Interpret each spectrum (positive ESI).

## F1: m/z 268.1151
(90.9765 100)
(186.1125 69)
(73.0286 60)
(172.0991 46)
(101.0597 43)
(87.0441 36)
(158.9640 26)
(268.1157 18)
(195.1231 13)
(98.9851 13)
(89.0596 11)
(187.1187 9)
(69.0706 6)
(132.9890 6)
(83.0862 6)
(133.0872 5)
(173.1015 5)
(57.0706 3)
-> Fragments with one fitting formula: 89.0596 C4H9O2+, 87.0441 C4H7O2+, 83.0862 C6H11+, 73.0286 C3H5O2+, 69.0706 C5H9+. No formula scored well. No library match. Retention time: 373 s.

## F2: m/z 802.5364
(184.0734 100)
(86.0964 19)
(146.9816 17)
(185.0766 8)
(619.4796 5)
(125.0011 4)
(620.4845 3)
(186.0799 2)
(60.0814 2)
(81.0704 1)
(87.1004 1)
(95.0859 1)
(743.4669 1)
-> Tentative composition C44H78NNaO8P+. Class: Glycerophospholipids. Retention time: 363 s.
Peaks:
- 619.4796 C36H69NaO4P+
- 146.9816 C2H5NaO4P+
- 86.0964 C5H12N+

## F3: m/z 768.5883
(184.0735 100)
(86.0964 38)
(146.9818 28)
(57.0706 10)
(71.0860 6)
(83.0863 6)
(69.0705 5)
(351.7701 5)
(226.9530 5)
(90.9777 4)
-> Probably PC O-36:4, C44H82NO7P, as [M+H]+. Retention time: 369 s.
Peaks:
- 184.0735 C5H15NO4P+
- 86.0964 C5H12N+
- 83.0863 C6H11+
- 71.0860 C5H11+
- 69.0705 C5H9+
- 57.0706 C4H9+

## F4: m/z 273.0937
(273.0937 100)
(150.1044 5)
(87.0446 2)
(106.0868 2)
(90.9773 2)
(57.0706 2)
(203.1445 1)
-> Tentative composition C10H18NaO7+. Another ion of the same compound would help confirm this. Retention time: 374 s.
Peaks:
- 273.0937 precursor
- 87.0446 C4H7O2+
- 57.0706 C4H9+

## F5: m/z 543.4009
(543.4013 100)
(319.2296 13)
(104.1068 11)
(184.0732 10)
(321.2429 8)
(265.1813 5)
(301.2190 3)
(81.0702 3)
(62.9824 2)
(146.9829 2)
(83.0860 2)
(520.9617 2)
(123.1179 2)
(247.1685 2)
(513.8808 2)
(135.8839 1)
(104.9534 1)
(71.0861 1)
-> Fragments with one fitting formula: 123.1179 C9H15+, 104.1068 C5H14NO+, 83.0860 C6H11+, 81.0702 C6H9+, 71.0861 C5H11+. Often a marker: 104.1068 (choline); isomers are possible. No formula scored well. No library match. Retention time: 349 s.

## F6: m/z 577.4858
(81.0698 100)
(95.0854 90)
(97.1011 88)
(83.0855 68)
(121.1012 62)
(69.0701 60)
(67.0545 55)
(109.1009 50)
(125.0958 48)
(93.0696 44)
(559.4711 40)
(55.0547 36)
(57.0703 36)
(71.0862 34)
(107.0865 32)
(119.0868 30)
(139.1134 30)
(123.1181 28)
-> Tentative composition C36H65O5+. Retention time: 354 s.
Peaks:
- 559.4711 C36H63O4+ (H2O lost)
- 125.0958 C8H13O+
- 121.1012 C9H13+
- 109.1009 C8H13+
- 107.0865 C8H11+
- 97.1011 C7H13+
- 95.0854 C7H11+
- 93.0696 C7H9+
- 83.0855 C6H11+
- 81.0698 C6H9+
- 71.0862 C5H11+
- 69.0701 C5H9+
- 67.0545 C5H7+
- 57.0703 C4H9+
- 55.0547 C4H7+

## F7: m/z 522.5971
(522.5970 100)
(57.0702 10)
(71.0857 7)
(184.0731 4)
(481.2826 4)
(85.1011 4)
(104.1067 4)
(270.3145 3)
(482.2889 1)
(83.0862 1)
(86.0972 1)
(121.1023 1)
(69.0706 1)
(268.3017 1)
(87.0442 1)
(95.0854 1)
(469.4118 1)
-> Fragments with one fitting formula: 121.1023 C9H13+, 104.1067 C5H14NO+, 95.0854 C7H11+, 87.0442 C4H7O2+, 86.0972 C5H12N+, 85.1011 C6H13+, 83.0862 C6H11+, 71.0857 C5H11+, 69.0706 C5H9+, 57.0702 C4H9+. Often a marker: 104.1067 (choline); isomers are possible. No formula scored well. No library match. Retention time: 354 s.

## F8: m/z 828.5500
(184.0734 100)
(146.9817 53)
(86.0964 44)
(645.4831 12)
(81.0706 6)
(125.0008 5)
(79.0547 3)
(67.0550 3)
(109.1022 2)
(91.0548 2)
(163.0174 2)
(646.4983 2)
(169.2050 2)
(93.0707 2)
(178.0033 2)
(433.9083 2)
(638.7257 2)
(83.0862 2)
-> Tentative composition C46H80NNaO8P+. Retention time: 360 s.
Peaks:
- 146.9817 C2H5NaO4P+
- 86.0964 C5H12N+
- 81.0706 C6H9+

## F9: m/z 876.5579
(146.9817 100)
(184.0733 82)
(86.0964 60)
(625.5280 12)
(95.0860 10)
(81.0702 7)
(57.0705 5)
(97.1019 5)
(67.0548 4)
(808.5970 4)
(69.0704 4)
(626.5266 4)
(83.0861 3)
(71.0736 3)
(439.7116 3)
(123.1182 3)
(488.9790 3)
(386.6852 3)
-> Fragments with one fitting formula: 97.1019 C7H13+, 95.0860 C7H11+, 86.0964 C5H12N+, 81.0702 C6H9+, 57.0705 C4H9+. No formula scored well. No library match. Retention time: 372 s.

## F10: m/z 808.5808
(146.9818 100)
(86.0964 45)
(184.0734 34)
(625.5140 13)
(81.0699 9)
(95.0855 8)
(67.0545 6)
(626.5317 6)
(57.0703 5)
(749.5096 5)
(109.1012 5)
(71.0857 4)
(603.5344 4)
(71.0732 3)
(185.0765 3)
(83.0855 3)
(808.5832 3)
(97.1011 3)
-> Ion C44H84NNaO8P+, likely [M+Na]+ of C44H84NO8P; structure open. Class: Glycerophospholipids. Retention time: 361 s.
Peaks:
- 808.5832 precursor
- 749.5096 C41H75NaO8P+ (C3H9N lost)
- 146.9818 C2H5NaO4P+
- 109.1012 C8H13+
- 95.0855 C7H11+
- 86.0964 C5H12N+
- 81.0699 C6H9+
- 71.0857 C5H11+
- 67.0545 C5H7+
- 57.0703 C4H9+

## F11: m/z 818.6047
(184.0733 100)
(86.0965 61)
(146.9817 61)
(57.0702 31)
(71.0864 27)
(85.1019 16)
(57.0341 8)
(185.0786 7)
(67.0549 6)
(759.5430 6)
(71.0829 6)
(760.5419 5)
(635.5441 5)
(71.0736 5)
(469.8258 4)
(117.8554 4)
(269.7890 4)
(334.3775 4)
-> Fragments with one fitting formula: 86.0965 C5H12N+, 85.1019 C6H13+, 71.0864 C5H11+, 67.0549 C5H7+, 57.0702 C4H9+, 57.0341 C3H5O+. No formula scored well. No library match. Retention time: 362 s.

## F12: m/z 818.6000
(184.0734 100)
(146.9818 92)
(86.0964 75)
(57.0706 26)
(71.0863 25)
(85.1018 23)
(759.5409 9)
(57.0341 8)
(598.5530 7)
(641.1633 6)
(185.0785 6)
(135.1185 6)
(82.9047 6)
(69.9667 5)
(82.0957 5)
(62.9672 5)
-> Fragments with one fitting formula: 86.0964 C5H12N+, 85.1018 C6H13+, 71.0863 C5H11+, 57.0706 C4H9+, 57.0341 C3H5O+. No formula scored well. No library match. Retention time: 374 s.

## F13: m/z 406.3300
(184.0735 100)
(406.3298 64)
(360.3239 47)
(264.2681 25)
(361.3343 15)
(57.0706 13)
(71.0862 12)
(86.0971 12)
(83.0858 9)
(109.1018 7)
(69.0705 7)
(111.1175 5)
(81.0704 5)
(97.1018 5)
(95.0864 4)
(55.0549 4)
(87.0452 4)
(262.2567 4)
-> Losses from the precursor: CH2O2 to 360.3239. Fragments with one fitting formula: 109.1018 C8H13+, 86.0971 C5H12N+, 83.0858 C6H11+, 71.0862 C5H11+, 69.0705 C5H9+, 57.0706 C4H9+. No formula scored well. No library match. Retention time: 361 s.

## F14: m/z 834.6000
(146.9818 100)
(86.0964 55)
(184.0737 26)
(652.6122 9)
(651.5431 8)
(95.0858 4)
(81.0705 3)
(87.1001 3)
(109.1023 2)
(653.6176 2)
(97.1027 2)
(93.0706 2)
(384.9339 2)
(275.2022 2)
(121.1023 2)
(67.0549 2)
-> Ion C46H86NNaO8P+, likely [M+Na]+ of C46H86NO8P; structure open. Retention time: 376 s.
Peaks:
- 146.9818 C2H5NaO4P+
- 86.0964 C5H12N+

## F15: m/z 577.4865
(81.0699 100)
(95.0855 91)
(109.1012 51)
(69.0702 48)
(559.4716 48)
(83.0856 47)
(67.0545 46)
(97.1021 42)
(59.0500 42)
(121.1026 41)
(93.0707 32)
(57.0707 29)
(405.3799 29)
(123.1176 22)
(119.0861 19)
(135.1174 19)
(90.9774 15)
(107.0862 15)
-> Fragments with one fitting formula: 135.1174 C10H15+, 123.1176 C9H15+, 119.0861 C9H11+, 109.1012 C8H13+, 107.0862 C8H11+, 97.1021 C7H13+, 95.0855 C7H11+, 93.0707 C7H9+, 83.0856 C6H11+, 81.0699 C6H9+, 69.0702 C5H9+, 67.0545 C5H7+, 59.0500 C3H7O+, 57.0707 C4H9+. No formula scored well. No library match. Retention time: 365 s.

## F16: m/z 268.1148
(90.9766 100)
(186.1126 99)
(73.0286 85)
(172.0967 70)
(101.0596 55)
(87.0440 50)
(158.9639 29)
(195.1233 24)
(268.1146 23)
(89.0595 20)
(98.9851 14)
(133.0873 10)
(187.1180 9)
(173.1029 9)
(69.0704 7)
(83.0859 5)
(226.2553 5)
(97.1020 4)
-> Fragments with one fitting formula: 89.0595 C4H9O2+, 87.0440 C4H7O2+, 83.0859 C6H11+, 73.0286 C3H5O2+, 69.0704 C5H9+. Often a marker: 89.0595 (polyethylene glycol unit); isomers are possible. No formula scored well. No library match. Retention time: 362 s.

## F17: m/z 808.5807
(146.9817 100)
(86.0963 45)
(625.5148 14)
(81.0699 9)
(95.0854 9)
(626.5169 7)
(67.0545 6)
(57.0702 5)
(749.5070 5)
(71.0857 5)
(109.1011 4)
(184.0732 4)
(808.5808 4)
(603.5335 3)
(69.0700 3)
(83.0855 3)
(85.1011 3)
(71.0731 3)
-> Ion C44H84NNaO8P+, likely [M+Na]+ of C44H84NO8P; structure open. Retention time: 351 s.
Peaks:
- 808.5808 precursor
- 749.5070 C41H75NaO8P+ (C3H9N lost)
- 146.9817 C2H5NaO4P+
- 109.1011 C8H13+
- 95.0854 C7H11+
- 86.0963 C5H12N+
- 81.0699 C6H9+
- 71.0857 C5H11+
- 67.0545 C5H7+
- 57.0702 C4H9+

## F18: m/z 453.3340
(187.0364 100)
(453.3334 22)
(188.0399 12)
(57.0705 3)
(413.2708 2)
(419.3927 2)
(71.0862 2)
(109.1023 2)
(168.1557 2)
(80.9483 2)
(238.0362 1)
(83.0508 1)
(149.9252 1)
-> Ion C28H46NaO3+, likely [M+Na]+ of C28H46O3; structure open. Another ion of the same compound would help confirm this. Retention time: 356 s.
Peaks:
- 453.3334 precursor
- 187.0364 C9H8NaO3+

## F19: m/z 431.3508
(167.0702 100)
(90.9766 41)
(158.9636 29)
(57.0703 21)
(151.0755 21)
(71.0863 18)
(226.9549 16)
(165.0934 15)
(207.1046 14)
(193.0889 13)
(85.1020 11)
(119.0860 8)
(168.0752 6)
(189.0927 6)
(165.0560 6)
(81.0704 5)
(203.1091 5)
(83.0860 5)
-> Tentative composition C28H47O3+. Retention time: 359 s.
Structure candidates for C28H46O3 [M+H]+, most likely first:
- CC(=CCC1=C(O)C(C)=C(C)C(=O)C1=O)CCCC(C)CCCC(C)CCCC(C)C 0.28
- CC1=C(C)C2=C(CCC(C)(CCCC(C)CCCC(C)CCCC(C)C)O2)C(=O)C1=O 0.16
- COC1=C(CC=C(C)CCCC(C)CCCC(C)CCCC(C)C)C(=O)C(C)=CC1=O 0.04
- not listed 0.52
Peaks:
- 167.0702 C9H11O3+
- 151.0755 C9H11O2+
- 119.0860 C9H11+
- 85.1020 C6H13+
- 83.0860 C6H11+
- 81.0704 C6H9+
- 71.0863 C5H11+
- 57.0703 C4H9+

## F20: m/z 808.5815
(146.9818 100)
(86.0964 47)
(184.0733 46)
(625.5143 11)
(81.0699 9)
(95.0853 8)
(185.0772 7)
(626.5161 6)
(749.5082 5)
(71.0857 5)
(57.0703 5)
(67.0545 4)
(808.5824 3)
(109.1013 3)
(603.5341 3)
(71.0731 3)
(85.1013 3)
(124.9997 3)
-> Ion C44H84NNaO8P+, likely [M+Na]+ of C44H84NO8P; structure open. Class: Glycerophospholipids. Retention time: 372 s.
Peaks:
- 808.5824 precursor
- 749.5082 C41H75NaO8P+ (C3H9N lost)
- 146.9818 C2H5NaO4P+
- 95.0853 C7H11+
- 86.0964 C5H12N+
- 81.0699 C6H9+
- 71.0857 C5H11+
- 67.0545 C5H7+
- 57.0703 C4H9+

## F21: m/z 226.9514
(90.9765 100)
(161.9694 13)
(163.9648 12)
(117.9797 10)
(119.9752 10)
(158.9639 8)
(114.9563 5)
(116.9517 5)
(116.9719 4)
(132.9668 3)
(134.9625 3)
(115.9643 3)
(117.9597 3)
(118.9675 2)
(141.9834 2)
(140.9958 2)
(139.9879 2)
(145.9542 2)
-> Reads as inorganic or metal-containing ion. Retention time: 367 s.

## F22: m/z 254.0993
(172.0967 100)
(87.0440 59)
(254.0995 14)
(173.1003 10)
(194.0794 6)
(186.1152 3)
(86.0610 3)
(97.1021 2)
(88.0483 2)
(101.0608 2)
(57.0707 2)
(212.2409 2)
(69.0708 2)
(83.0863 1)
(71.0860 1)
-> Tentatively 2-[acetyl(2-acetyloxyethyl)amino]ethyl acetate, CC(=O)OCCN(CCOC(C)=O)C(C)=O (C10H17NO5, [M+Na]+). Class: Carboxylic acids and derivatives. Retention time: 361 s.
Structure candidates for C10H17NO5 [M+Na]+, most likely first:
- 2-[acetyl(2-acetyloxyethyl)amino]ethyl acetate, CC(=O)OCCN(CCOC(C)=O)C(C)=O 0.65
- not listed 0.35
Peaks:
- 254.0995 precursor
- 194.0794 C8H13NNaO3+ (C2H4O2 lost)
- 172.0967 C8H14NO3+ (C2H3NaO2 lost)
- 87.0440 C4H7O2+

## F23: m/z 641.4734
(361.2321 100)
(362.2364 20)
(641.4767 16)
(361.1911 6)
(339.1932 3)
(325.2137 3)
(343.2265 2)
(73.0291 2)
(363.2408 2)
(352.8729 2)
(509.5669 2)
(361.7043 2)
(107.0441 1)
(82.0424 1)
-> Tentative composition C38H66NaO6+. Another ion of the same compound would help confirm this. Retention time: 368 s.

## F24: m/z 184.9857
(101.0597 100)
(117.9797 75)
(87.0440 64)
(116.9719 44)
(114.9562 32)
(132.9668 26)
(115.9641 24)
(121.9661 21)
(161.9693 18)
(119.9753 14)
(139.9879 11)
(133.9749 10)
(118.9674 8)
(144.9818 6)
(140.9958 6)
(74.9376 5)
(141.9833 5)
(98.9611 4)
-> Reads as inorganic or metal-containing ion. Retention time: 362 s.

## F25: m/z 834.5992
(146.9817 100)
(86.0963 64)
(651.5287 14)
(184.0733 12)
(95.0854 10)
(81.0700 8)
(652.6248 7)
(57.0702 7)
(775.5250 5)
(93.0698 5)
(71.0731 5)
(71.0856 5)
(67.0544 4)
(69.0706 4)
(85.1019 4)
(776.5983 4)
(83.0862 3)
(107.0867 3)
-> Ion C46H86NNaO8P+, likely [M+Na]+ of C46H86NO8P; structure open. Retention time: 352 s.
Peaks:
- 775.5250 C43H77NaO8P+ (C3H9N lost)
- 652.6248 C41H82NO4+
- 146.9817 C2H5NaO4P+
- 95.0854 C7H11+
- 93.0698 C7H9+
- 86.0963 C5H12N+
- 81.0700 C6H9+
- 71.0856 C5H11+
- 67.0544 C5H7+
- 57.0702 C4H9+

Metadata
Organism: Homo sapiens
Instrument: Q Exactive
Preparation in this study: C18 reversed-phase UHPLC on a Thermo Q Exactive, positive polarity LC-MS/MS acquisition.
Method: C18 RP-UHPLC, positive mode, Q Exactive
Material: blood plasma
Study: ONR HumanStudy
